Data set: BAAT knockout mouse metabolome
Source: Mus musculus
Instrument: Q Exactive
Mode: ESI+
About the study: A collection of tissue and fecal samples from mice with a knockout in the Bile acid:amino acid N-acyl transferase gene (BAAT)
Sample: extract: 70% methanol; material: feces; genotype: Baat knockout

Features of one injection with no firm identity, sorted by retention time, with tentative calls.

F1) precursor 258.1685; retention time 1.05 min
strong (>30%): 72.0807 [C4H10N+] 86.0963 [C5H12N+]
medium (5-30%): 70.0651 [C4H8N+] 55.0544 [C4H7+] 84.0443 [C4H6NO+] 175.1188 116.0705 [C5H10NO2+] 185.1645 84.0807 [C5H10N+]
weak (<5%): 60.0558 185.1077 56.0497 [C3H6N+]
Best ion formula, uncertain: C13H24NO4+. This spectrum alone may not be enough to confirm it.
Chance of each structure for C13H23NO4 [M+H]+: 4-oxo-4-(2,2,6,6-tetramethylpiperidin-4-yl)oxybutanoic acid, CC1(C)CC(OC(=O)CCC(=O)O)CC(C)(C)N1, p=0.26; other, p=0.74

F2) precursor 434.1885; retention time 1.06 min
strong (>30%): 434.1884 [C17H32N5O4S2+ (precursor)]
medium (5-30%): 127.0865 [C6H11N2O+] 169.0970 [C8H13N2O2+] 72.0807 [C4H10N+] 201.0692 112.1120 [C7H14N+] 112.0392 [C5H6NO2+] 84.0807 [C5H10N+] 70.0651 [C4H8N+] 159.0584 [C6H11N2OS+]
weak (<5%): 323.1563 [C12H27N4O2S2+] 107.9938 [C2H6NS2+] 416.1769 [C17H30N5O3S2+ (loss of H2O)] 151.0868 [C8H11N2O+]
C17H32N5O4S2+; most likely C17H31N5O4S2 as [M+H]+. No structure assigned. Likely class: Carboxylic acids and derivatives.

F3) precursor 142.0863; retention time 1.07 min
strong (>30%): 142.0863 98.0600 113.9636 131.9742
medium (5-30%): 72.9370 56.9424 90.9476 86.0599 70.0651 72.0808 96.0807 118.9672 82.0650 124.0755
The ion is C7H12NO2+.

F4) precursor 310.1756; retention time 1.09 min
strong (>30%): 70.0651 [C4H8N+] 213.1233 [C10H17N2O3+ (loss of C5H7NO)] 310.1761 [C15H24N3O4+ (precursor)]
medium (5-30%): 116.0706 [C5H10NO2+] 98.0599 [C5H8NO+] 126.0550 [C6H8NO2+] 195.1127 [C10H15N2O2+] 84.0806 [C5H10N+]
Likely Pro-Pro-Pro, O=C(O)C1CCCN1C(=O)C1CCCN1C(=O)C1CCCN1 or a close isomer (C15H23N3O4, [M+H]+). Likely class: Polypeptides.
Chance of each structure for C15H23N3O4 [M+H]+: Pro-Pro-Pro, O=C(O)C1CCCN1C(=O)C1CCCN1C(=O)C1CCCN1, p=0.79; other, p=0.21

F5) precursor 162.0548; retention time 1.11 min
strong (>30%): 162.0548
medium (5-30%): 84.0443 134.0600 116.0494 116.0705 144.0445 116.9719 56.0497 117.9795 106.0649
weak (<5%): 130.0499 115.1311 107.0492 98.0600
C9H8NO2+; most likely C9H7NO2 as [M+H]+. No structure assigned.

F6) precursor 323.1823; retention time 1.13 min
strong (>30%): 60.0558 127.0865 [C6H11N2O+] 58.0653 [C3H8N+]
medium (5-30%): 264.1338 [C13H18N3O3+ (loss of CH5N3)] 84.0807 [C5H10N+] 70.0650 [C4H8N+] 146.0598 [C9H8NO+] 238.1544 [C12H20N3O2+ (loss of C2H3N3O)] 150.0550 [C8H8NO2+] 102.0911 [C5H12NO+]
Best ion formula, uncertain: C14H23N6O3+.

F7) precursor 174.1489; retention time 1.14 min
strong (>30%): 174.1487 [C9H20NO2+ (precursor)] 60.0809 [C3H10N+]
medium (5-30%): 128.0706 58.0653 [C3H8N+] 59.0730 69.0699 [C5H9+] 82.0650 [C5H8N+ (loss of C4H12O2)] 156.0656 128.1070 [C7H14NO+ (loss of C2H6O)]
weak (<5%): 70.0651 [C4H8N+] 114.0547 73.0647 [C4H9O+] 146.0599 110.0599
C9H20NO2+; most likely C9H19NO2 as [M+H]+. No structure assigned.
Chance of each structure for C9H19NO2 [M+H]+: 3-methyl-2-(trimethylammonio)pentanoate, CCC(C)C(C(=O)[O-])[N+](C)(C)C, p=0.17; [(1S)-1-carboxy-3-methylbutyl]-trimethylazanium, CC(C)CC(C(=O)[O-])[N+](C)(C)C, p=0.11; other, p=0.72

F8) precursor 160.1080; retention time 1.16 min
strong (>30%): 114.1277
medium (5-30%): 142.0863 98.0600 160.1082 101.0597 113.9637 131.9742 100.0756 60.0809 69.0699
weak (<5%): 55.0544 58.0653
C6H14N3O2+; most likely C6H13N3O2 as [M+H]+. No structure assigned. Much of the strong signal is not assigned to this ion.

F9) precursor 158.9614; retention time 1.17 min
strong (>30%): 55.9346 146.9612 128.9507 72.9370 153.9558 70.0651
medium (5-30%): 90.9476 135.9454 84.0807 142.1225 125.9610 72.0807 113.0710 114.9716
Reads as inorganic or metal-containing ion.

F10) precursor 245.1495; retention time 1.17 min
strong (>30%): 245.1480 [C11H21N2O4+ (precursor)] 70.0651 [C4H8N+] 132.0654 [C5H10NO3+] 86.0963 [C5H12N+] 116.0706 [C5H10NO2+]
medium (5-30%): 100.0755 [C5H10NO+] 86.0599 [C4H8NO+] 227.1022 112.0754 [C6H10NO+] 84.0807 [C5H10N+] 84.0442 [C4H6NO+] 140.0709 [C7H10NO2+] 58.0653 [C3H8N+] 60.0807 [C3H10N+]
C11H21N2O4+; most likely C11H20N2O4 as [M+H]+. No structure assigned. Likely class: Carboxylic acids and derivatives.
Chance of each structure for C11H20N2O4 [M+H]+: isoleucyl-hydroxyproline, CCC(C)C(N)C(=O)N1CC(O)CC1C(=O)O, p=0.09; CC(C)CC(N)C(=O)N1CC(O)CC1C(=O)O, p=0.09; other, p=0.82

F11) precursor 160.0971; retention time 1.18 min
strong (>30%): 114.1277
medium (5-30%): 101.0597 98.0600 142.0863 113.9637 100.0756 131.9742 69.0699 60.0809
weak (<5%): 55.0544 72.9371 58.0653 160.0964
C7H14NO3+; most likely C7H13NO3 as [M+H]+. No structure assigned. Much of the strong signal is not assigned to this ion.

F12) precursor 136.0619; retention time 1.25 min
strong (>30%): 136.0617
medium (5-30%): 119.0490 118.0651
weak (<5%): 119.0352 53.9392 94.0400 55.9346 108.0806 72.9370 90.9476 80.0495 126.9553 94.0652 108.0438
The ion is C5H6N5+.

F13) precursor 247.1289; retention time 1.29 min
strong (>30%): 72.0807 [C4H10N+] 84.0443 [C4H6NO+] 118.0862 [C5H12NO2+]
medium (5-30%): 247.1287 [C10H19N2O5+ (precursor)] 184.0969 [C9H14NO3+ (loss of CH5NO2)] 86.0964 [C5H12N+] 130.0500 [C5H8NO3+] 230.1022 [C10H16NO5+ (loss of NH3)] 70.0651 [C4H8N+] 55.0545 [C4H7+] 56.0496 [C3H6N+] 98.9841
weak (<5%): 156.1020 [C8H14NO2+ (loss of C2H5NO3)] 102.0550 [C4H8NO2+]
[M+H]+ of C10H18N2O5; best candidate, uncertain: gamma-glutamylvaline, CC(C)C(NC(=O)CCC(N)C(=O)O)C(=O)O. Likely class: Carboxylic acids and derivatives.
Chance of each structure for C10H18N2O5 [M+H]+: gamma-glutamylvaline, CC(C)C(NC(=O)CCC(N)C(=O)O)C(=O)O, p=0.70; 2-amino-5-[[(1S)-1-carboxybutyl]amino]-5-oxopentanoic acid, CCCC(NC(=O)CCC(N)C(=O)O)C(=O)O, p=0.04; other, p=0.26

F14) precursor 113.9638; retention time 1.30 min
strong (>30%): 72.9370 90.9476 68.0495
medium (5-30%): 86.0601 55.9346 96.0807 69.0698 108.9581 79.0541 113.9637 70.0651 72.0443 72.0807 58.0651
Probably not a sample metabolite as such: iron adduct ion, FeC2H4NO+.

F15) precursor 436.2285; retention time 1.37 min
strong (>30%): 58.0653 [C3H8N+] 59.0493 [C3H7O+] 436.2307 [C19H30N7O5+ (precursor)]
medium (5-30%): 134.0597 [C8H8NO+] 351.1755 404.2017 239.1017 [C11H15N2O4+] 333.1644 418.2180 [C19H28N7O4+ (loss of H2O)] 265.1180 [C13H17N2O4+] 146.0811 [C6H12NO3+] 301.1396 [C14H17N6O2+] 361.1596 82.0650 [C5H8N+]
Best ion formula, uncertain: C19H30N7O5+. A better scan would help confirm this.

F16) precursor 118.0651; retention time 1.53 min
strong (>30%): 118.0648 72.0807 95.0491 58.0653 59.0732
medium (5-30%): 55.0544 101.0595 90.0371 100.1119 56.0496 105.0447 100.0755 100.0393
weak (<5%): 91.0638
The ion is C8H8N+.

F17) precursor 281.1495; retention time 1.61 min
strong (>30%): 281.1493 [C14H21N2O4+ (precursor)] 72.0807 [C4H10N+] 136.0756 [C8H10NO+]
medium (5-30%): 235.1440 [C13H19N2O2+ (loss of CH2O2)] 134.0600 [C8H8NO+] 60.0809 [C3H10N+] 119.0491 [C8H7O+] 123.0793 58.0653 [C3H8N+] 55.0544 [C4H7+] 182.0816 [C9H12NO3+ (loss of C5H9NO)] 120.0806 [C8H10N+] 133.0647 [C9H9O+]
weak (<5%): 107.0490 [C7H7O+]
[M]+ of C14H21N2O4; best candidate, uncertain: C[N+](C)(C)CC(=O)NC(Cc1ccc(O)cc1)C(=O)O. Likely class: Carboxylic acids and derivatives.
Chance of each structure: C[N+](C)(C)CC(=O)NC(Cc1ccc(O)cc1)C(=O)O as [M]+, p=0.67; Val-Tyr, CC(C)C(N)C(=O)NC(Cc1ccc(O)cc1)C(=O)O as [M+H]+, p=0.10; other, p=0.23

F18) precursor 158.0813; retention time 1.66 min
strong (>30%): 70.0651 [C4H8N+ pyrrolinium (proline/pyrrolidine immonium)] 112.0756 [C6H10NO+ (loss of CH2O2)] 158.0814 [C7H12NO3+ (precursor)]
medium (5-30%): 98.0600 [C5H8NO+ (loss of C2H4O2)] 55.9346 116.0705 [C5H10NO2+ (loss of C2H2O)] 140.0705 [C7H10NO2+ (loss of H2O)] 112.1118 111.9683 128.9508 146.9615 84.0445 [C4H6NO+ (loss of C3H6O2)] 153.9561 129.9789
Likely N-acetylproline, CC(=O)N1CCCC1C(=O)O (C7H11NO3, [M+H]+). Likely class: Carboxylic acids and derivatives.
Chance of each structure for C7H11NO3 [M+H]+: N-acetylproline, CC(=O)N1CCCC1C(=O)O, p=0.82; other, p=0.18

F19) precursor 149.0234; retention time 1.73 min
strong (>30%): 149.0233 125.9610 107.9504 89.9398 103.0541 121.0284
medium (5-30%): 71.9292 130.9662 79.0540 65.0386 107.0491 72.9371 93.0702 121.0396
Reads as inorganic or metal-containing ion.

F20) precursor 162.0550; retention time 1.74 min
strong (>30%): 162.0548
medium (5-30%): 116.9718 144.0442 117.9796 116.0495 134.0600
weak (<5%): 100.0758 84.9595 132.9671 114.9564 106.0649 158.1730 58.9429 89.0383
C9H8NO2+; most likely C9H7NO2 as [M+H]+. No structure assigned.

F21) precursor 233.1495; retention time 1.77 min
strong (>30%): 74.0599 [C3H8NO+] 86.0963 [C5H12N+]
medium (5-30%): 132.1018 [C6H14NO2+] 233.1492 [C10H21N2O4+ (precursor)] 56.0497 [C3H6N+] 187.1440 [C9H19N2O2+ (loss of CH2O2)] 72.0807 [C4H10N+] 134.0807 [C5H12NO3+ (loss of C5H9NO)] 215.1394 [C10H19N2O3+ (loss of H2O)] 58.0653 [C3H8N+]
C10H21N2O4+; most likely C10H20N2O4 as [M+H]+. No structure assigned.
Chance of each structure for C10H20N2O4 [M+H]+: Threonylleucine, CC(C)CC(NC(=O)C(N)C(C)O)C(=O)O, p=0.30; Thr-Ile, CCC(C)C(NC(=O)C(N)C(C)O)C(=O)O, p=0.10; other, p=0.60

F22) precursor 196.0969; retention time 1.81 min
strong (>30%): 136.0757 [C8H10NO+ tyrosine immonium] 196.0967 [C10H14NO3+ (precursor)] 96.0443 [C5H6NO+] 137.0596 [C8H9O2+ (loss of C2H5NO)]
medium (5-30%): 119.0490 [C8H7O+ (loss of C2H7NO2)] 179.0701 [C10H11O3+ (loss of NH3)] 168.1017 [C9H14NO2+ (loss of CO)] 80.0493 [C5H6N+] 147.0437 [C9H7O2+ (loss of CH7NO)] 91.0611 178.0860 [C10H12NO2+ (loss of H2O)] 150.0546 [C8H8NO2+ (loss of C2H6O)]
weak (<5%): 59.0493 [C3H7O+] 126.0213
Likely Tyrosine methyl ester, COC(=O)C(N)Cc1ccc(O)cc1 (C10H13NO3, [M+H]+).
Chance of each structure for C10H13NO3 [M+H]+: Tyrosine methyl ester, COC(=O)C(N)Cc1ccc(O)cc1, p=0.85; other, p=0.15

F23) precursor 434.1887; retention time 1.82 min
strong (>30%): 434.1870 [C17H32N5O4S2+ (precursor)] 71.0855 [C5H11+] 127.0865 [C6H11N2O+]
medium (5-30%): 149.0234 [C8H5O3+] 72.0807 [C4H10N+] 85.1010 [C6H13+] 169.0969 [C8H13N2O2+] 57.0700 [C4H9+] 201.0688 84.0807 [C5H10N+] 86.0963 [C5H12N+] 112.1116 [C7H14N+] 112.0391 [C5H6NO2+] 70.0649 [C4H8N+]
Best ion formula, uncertain: C17H32N5O4S2+.

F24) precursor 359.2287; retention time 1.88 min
strong (>30%): 147.0763 [C5H11N2O3+] 86.0963 [C5H12N+] 130.0499 [C5H8NO3+] 72.0807 [C4H10N+] 84.0444 [C4H6NO+]
medium (5-30%): 185.1648 [C10H21N2O+] 260.1604 [C11H22N3O4+ (loss of C5H9NO)] 213.1595 [C11H21N2O2+] 101.0709 [C4H9N2O+] 70.0650 [C4H8N+] 55.0544 [C4H7+]
C16H31N4O5+; most likely C16H30N4O5 as [M+H]+. No structure assigned. Likely class: Polypeptides.
Chance of each structure for C16H30N4O5 [M+H]+: Val-Leu-Gln, CC(C)CC(NC(=O)C(N)C(C)C)C(=O)NC(CCC(N)=O)C(=O)O, p=0.21; Val-Ile-Gln, CCC(C)C(NC(=O)C(N)C(C)C)C(=O)NC(CCC(N)=O)C(=O)O, p=0.12; other, p=0.67

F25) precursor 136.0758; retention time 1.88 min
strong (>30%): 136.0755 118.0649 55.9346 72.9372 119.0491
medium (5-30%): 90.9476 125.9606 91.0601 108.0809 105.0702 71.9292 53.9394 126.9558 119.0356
The ion is C8H10NO+. May be an in-source fragment.

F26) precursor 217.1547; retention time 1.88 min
strong (>30%): 72.0807 [C4H10N+] 200.1280 [C10H18NO3+ (loss of NH3)] 154.1227 [C9H16NO+ (loss of CH5NO2)]
medium (5-30%): 100.0755 [C5H10NO+] 189.0689 217.1548 [C10H21N2O3+ (precursor)] 55.0545 [C4H7+] 56.0496 [C3H6N+] 199.0536 118.0862 [C5H12NO2+ (loss of C5H9NO)] 156.0892 111.0915 [C6H11N2+] 97.0105 70.0652 [C4H8N+]
[M+H]+ of C10H20N2O3; best candidate, uncertain: 2-(5-aminopentanoylamino)-3-methylbutanoic acid, CC(C)C(NC(=O)CCCCN)C(=O)O. Likely class: Carboxylic acids and derivatives.
Chance of each structure for C10H20N2O3 [M+H]+: 2-(5-aminopentanoylamino)-3-methylbutanoic acid, CC(C)C(NC(=O)CCCCN)C(=O)O, p=0.62; 2-(5-aminopentanoylamino)pentanoic acid, CCCC(NC(=O)CCCCN)C(=O)O, p=0.05; other, p=0.33

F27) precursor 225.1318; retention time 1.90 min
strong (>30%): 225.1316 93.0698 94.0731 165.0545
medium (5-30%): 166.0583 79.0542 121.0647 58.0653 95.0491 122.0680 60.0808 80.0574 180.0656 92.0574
Losses from the precursor: C3H9N to 166.0583. Fragments with one fitting formula: 121.0647 C8H9O+, 95.0491 C6H7O+, 93.0698 C7H9+, 79.0542 C6H7+, 60.0808 C3H10N+, 58.0653 C3H8N+.

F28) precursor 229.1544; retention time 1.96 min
strong (>30%): 212.0916 184.0968 [C9H14NO3+ (loss of C2H7N)] 70.0651 [C4H8N+]
medium (5-30%): 116.0705 [C5H10NO2+] 114.0550 [C5H8NO2+] 86.0599 [C4H8NO+] 112.0756 [C6H10NO+] 229.1552 [C11H21N2O3+ (precursor)] 69.0699 [C5H9+] 141.1021 [C7H13N2O+ (loss of C4H8O2)] 166.0861 [C9H12NO2+ (loss of C2H9NO)] 140.0703 [C7H10NO2+ (loss of C4H11NO)] 110.0236 [C5H4NO2+]
weak (<5%): 113.1073 [C6H13N2+]
C11H21N2O3+; most likely C11H20N2O3 as [M+H]+. No structure assigned. Likely class: Carboxylic acids and derivatives.
Chance of each structure for C11H20N2O3 [M+H]+: 1-(6-aminohexanoyl)pyrrolidine-2-carboxylic acid, NCCCCCC(=O)N1CCCC1C(=O)O (in silico), p=0.10; other, p=0.90

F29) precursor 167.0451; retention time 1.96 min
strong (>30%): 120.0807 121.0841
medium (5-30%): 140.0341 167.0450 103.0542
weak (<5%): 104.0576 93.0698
Best ion formula, uncertain: C7H7N2O3+. Much of the strong signal is not assigned to this ion.
